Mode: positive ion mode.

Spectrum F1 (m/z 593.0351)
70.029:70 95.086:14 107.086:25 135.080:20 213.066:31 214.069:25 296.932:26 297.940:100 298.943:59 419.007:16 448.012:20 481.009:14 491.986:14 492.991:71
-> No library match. No formula scored well. By mass alone: 107.086 C8H11+. tR 9.6 min.

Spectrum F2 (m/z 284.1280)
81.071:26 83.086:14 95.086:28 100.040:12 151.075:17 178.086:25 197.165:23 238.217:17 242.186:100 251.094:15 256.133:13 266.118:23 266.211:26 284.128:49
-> Ion formula probably C17H18NO3+. tR 9.7 min.
Candidates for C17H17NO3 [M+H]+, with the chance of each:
- Coumarin 334, CC(=O)c1cc2cc3c4c(c2oc1=O)CCCN4CCC3 (0.14)
- not listed (0.86)
Annotated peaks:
- 81.071 = C6H9+
- 83.086 = C6H11+
- 95.086 = C7H11+
- 100.040 = C4H6NO2+
- 151.075 = C9H11O2+
- 178.086 = C10H12NO2+
- 251.094 = C16H13NO2+•
- 256.133 = C16H18NO2+
- 266.118 = C17H16NO2+
- 284.128 = C17H18NO3+ (precursor)

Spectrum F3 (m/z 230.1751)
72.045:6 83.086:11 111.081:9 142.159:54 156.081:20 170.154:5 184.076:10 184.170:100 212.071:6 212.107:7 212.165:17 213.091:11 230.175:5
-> Ion C12H24NO3+, likely [M+H]+ of C12H23NO3; structure open. Likely class: Carboxylic acids and derivatives. tR 9.5 min.
Annotated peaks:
- 72.045 = C3H6NO+
- 83.086 = C6H11+
- 111.081 = C7H11O+
- 142.159 = C9H20N+
- 170.154 = C10H20NO+
- 184.170 = C11H22NO+
- 212.165 = C12H22NO2+
- 230.175 = C12H24NO3+ (precursor)

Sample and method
Sample origin: Streptomyces scabies
Instrument: Q Exactive
Extract: methanol
Medium: YMS
Genotype: knockout
Project: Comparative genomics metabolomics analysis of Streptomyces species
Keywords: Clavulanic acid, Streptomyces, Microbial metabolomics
